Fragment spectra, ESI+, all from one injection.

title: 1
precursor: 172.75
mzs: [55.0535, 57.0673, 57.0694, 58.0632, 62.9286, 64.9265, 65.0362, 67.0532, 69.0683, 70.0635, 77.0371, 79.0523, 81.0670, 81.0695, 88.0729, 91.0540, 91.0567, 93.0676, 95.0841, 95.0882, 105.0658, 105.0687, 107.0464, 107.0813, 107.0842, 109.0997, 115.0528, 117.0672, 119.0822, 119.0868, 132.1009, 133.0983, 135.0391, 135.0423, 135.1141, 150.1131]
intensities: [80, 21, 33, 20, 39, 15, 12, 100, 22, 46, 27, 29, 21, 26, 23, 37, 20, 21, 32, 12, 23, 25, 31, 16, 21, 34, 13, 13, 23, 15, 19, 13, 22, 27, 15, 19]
Unassigned. Eluted at 744 s.

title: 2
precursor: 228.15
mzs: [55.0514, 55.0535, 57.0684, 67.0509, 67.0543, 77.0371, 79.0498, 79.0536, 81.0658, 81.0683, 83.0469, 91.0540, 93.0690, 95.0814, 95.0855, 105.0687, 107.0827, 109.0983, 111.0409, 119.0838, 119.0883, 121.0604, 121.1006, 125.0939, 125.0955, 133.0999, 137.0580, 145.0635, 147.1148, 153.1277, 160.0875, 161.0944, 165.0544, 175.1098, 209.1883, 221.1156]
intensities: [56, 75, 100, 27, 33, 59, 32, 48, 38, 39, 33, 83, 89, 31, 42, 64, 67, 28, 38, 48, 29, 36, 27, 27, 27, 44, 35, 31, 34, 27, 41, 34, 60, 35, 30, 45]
Low-mass fragments fit 153.1277 C10H17O+, 95.0855 C7H11+, 91.0540 C7H7+, 67.0543 C5H7+. Possible markers: 91.0540 (benzyl or tropylium). Eluted at 744 s.

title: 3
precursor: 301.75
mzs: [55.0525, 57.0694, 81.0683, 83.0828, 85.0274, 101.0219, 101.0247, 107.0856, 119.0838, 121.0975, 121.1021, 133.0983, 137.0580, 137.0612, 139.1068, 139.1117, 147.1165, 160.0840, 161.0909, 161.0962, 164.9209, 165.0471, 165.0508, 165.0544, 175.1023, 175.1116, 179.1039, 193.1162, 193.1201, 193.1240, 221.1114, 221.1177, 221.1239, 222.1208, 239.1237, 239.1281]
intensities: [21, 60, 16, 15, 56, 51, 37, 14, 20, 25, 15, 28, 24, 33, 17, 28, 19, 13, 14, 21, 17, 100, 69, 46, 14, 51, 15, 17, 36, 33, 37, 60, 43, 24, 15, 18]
No annotation. Eluted at 745 s.

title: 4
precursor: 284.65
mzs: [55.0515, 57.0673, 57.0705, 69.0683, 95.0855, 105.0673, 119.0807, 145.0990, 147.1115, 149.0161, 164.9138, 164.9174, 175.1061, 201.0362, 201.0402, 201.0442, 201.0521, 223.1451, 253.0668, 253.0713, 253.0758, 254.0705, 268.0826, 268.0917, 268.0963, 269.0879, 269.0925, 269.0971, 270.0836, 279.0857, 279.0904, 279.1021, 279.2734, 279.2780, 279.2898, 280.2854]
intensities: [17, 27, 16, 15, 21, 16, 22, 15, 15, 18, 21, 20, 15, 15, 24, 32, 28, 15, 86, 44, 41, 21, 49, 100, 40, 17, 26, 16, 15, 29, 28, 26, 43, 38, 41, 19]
Unassigned. Eluted at 745 s.

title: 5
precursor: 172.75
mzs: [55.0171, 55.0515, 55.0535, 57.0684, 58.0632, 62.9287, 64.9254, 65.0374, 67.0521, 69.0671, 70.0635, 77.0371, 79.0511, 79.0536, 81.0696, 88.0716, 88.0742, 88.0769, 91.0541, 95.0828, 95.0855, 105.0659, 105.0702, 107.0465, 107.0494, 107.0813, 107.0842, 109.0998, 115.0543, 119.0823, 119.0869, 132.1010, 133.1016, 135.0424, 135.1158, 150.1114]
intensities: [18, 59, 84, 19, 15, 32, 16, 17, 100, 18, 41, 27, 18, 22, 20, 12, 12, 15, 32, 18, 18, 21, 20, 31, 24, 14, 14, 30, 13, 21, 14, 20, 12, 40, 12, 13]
No annotation. Eluted at 746 s.

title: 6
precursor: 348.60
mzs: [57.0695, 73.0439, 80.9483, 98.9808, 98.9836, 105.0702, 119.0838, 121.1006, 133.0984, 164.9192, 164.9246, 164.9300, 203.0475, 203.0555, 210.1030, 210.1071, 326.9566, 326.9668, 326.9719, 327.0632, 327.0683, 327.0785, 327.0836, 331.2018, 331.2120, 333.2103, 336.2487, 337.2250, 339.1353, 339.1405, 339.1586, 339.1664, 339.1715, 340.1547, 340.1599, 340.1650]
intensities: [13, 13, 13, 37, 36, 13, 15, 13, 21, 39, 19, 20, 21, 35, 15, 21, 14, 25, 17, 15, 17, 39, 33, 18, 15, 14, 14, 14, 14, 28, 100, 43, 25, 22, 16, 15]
Low-mass fragments fit 105.0702 C8H9+, 57.0695 C4H9+. Eluted at 746 s.

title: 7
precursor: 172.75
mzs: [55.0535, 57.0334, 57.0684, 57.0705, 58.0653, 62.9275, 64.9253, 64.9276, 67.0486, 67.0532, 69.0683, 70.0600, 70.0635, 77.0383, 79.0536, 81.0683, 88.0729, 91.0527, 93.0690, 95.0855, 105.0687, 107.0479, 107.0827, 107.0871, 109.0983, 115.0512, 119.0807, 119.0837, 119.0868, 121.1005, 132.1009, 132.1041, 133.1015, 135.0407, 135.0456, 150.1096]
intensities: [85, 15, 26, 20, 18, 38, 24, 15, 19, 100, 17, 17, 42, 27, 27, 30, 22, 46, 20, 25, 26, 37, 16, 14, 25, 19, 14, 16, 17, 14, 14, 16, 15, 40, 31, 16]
Unassigned. Eluted at 747 s.

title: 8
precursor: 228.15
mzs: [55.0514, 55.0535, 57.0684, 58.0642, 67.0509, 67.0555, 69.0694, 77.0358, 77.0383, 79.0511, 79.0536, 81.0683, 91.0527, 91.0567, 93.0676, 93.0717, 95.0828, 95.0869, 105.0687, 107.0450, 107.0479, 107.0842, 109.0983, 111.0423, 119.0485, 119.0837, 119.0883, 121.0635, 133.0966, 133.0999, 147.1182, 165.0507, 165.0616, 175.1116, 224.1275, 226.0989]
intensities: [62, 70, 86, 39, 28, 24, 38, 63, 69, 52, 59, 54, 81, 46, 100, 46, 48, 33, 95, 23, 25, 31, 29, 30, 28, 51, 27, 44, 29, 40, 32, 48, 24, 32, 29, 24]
Low-mass fragments fit 77.0383 C6H5+. Eluted at 747 s.

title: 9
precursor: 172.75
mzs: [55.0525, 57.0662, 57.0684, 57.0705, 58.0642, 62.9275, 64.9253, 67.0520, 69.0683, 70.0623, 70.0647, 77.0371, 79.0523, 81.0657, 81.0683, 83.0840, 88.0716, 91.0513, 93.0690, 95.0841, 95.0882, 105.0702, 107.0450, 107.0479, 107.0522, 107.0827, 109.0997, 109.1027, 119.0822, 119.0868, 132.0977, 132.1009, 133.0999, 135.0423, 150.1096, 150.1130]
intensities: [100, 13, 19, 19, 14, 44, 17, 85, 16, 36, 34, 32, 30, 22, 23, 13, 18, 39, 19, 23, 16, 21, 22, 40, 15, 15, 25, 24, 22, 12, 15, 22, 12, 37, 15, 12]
Unknown. Eluted at 747 s.

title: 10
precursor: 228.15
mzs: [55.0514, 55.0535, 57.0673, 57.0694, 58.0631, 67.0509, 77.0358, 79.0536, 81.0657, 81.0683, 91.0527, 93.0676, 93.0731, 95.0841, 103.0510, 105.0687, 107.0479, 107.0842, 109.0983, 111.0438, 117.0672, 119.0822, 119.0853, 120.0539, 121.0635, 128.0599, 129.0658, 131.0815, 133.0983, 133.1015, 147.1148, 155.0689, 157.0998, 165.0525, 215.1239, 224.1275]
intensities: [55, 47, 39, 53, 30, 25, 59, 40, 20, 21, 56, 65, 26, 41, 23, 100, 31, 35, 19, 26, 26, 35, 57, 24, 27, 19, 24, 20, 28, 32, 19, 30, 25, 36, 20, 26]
Low-mass fragments fit 133.1015 C10H13+, 119.0853 C9H11+. Eluted at 747 s.

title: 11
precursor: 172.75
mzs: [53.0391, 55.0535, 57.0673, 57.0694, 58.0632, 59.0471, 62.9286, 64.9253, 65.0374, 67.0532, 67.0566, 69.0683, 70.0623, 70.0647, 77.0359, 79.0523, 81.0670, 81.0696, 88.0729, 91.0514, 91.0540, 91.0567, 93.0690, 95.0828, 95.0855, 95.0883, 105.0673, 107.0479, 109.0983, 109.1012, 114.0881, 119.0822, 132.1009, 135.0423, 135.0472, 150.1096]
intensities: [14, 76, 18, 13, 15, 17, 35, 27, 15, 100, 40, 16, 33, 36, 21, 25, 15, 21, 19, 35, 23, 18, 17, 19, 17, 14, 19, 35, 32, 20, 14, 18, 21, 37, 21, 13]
No annotation. Eluted at 748 s.

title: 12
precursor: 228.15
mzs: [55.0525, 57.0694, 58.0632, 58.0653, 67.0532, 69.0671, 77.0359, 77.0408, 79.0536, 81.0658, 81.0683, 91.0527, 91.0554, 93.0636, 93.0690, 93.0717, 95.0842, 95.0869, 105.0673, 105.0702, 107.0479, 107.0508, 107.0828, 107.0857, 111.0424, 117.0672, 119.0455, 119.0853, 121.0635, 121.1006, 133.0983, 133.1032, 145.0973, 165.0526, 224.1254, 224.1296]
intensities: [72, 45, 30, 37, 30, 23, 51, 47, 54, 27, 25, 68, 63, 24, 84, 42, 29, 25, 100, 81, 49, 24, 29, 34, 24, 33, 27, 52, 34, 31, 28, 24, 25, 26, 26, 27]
Low-mass fragments fit 119.0853 C9H11+, 107.0857 C8H11+, 105.0702 C8H9+, 58.0653 C3H8N+. Eluted at 748 s.

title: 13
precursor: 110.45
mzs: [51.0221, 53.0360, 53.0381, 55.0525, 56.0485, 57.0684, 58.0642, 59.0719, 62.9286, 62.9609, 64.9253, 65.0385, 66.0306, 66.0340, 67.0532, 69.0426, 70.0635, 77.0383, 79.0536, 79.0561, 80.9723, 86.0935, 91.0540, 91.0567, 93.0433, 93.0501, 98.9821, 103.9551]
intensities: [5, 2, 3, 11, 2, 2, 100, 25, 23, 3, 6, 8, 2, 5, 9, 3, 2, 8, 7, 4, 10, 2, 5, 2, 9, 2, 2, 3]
No confident match or formula. Eluted at 749 s.

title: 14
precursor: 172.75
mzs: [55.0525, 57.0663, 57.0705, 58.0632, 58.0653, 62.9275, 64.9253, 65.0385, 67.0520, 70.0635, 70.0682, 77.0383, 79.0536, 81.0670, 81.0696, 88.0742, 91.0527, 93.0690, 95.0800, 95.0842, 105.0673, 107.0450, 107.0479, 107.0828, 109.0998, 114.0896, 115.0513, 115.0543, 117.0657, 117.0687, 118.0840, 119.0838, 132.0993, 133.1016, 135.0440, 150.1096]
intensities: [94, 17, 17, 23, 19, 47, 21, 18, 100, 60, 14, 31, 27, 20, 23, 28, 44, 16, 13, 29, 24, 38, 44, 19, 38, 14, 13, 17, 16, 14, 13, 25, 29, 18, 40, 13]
No confident match or formula. Eluted at 749 s.

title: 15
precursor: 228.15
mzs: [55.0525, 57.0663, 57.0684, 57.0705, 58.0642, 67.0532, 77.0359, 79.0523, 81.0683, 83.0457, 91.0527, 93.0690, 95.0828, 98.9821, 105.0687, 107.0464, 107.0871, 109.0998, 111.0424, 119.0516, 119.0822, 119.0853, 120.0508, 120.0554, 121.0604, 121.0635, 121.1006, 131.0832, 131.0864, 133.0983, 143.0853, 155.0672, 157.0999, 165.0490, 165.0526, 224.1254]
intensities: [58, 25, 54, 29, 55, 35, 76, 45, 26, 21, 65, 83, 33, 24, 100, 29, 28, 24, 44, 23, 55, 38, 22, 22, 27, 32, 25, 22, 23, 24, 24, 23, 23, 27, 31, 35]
Low-mass fragments fit 143.0853 C11H11+, 120.0554 C6H6N3+, 119.0853 C9H11+. Eluted at 749 s.

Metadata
Source given for the study: Water
Material: drinking water passive sampler extract
Method: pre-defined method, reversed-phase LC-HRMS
Keywords: Network
Repository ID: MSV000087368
